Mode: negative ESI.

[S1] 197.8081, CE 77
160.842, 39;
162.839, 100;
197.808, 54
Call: Likely inorganic or metal-containing ion. A better scan would help confirm this. RT 461 s.

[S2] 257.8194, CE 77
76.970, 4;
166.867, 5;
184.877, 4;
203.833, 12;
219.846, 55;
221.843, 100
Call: Likely inorganic or metal-containing ion. RT 463 s.

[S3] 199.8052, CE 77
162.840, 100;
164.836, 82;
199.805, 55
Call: Likely inorganic or metal-containing ion. A better scan would help confirm this. RT 466 s.

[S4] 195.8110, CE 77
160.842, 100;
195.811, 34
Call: Likely inorganic or metal-containing ion. RT 465 s.

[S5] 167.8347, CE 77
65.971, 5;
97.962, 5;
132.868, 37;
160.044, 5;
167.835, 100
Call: Likely inorganic or metal-containing ion. RT 463 s.

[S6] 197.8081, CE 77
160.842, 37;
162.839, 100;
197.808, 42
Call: Likely inorganic or metal-containing ion. A better scan would help confirm this. RT 464 s.

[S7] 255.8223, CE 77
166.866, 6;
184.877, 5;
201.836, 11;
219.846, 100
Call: Likely inorganic or metal-containing ion. RT 459 s.

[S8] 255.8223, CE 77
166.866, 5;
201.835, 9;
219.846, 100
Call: Likely inorganic or metal-containing ion. RT 463 s.

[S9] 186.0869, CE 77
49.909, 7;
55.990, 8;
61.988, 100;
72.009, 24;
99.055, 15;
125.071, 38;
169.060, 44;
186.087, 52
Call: Mass differences fit NH3 to 169.060. RT 463 s.

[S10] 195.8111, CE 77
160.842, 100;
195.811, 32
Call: Likely inorganic or metal-containing ion. A better scan would help confirm this. RT 461 s.

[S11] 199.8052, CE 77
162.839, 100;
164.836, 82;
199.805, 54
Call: Likely inorganic or metal-containing ion. RT 462 s.

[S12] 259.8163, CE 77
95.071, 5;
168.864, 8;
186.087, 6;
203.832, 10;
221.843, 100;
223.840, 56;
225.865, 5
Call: Likely inorganic or metal-containing ion. A better scan would help confirm this. RT 461 s.

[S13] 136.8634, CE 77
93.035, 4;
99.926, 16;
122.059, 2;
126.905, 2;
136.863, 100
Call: Likely inorganic or metal-containing ion. A better scan would help confirm this. The spectrum may be mixed. RT 462 s.

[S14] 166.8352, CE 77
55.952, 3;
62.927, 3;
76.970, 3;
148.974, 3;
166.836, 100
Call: Likely inorganic or metal-containing ion. RT 463 s.

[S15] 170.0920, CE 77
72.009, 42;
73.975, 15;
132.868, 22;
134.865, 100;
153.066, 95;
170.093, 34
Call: Mass differences fit NH3 to 153.066. RT 464 s.

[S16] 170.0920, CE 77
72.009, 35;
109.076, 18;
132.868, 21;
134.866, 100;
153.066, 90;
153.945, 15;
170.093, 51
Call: Mass differences fit NH3 to 153.066. RT 460 s.

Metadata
Mass spectrometer: Thermo Orbitrap Exploris 240
Preparation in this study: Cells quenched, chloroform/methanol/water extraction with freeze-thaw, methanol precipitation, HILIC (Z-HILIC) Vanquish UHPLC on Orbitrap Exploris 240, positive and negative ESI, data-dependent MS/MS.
Run type: pooled QC
This injection: material: Bacterial cells
Data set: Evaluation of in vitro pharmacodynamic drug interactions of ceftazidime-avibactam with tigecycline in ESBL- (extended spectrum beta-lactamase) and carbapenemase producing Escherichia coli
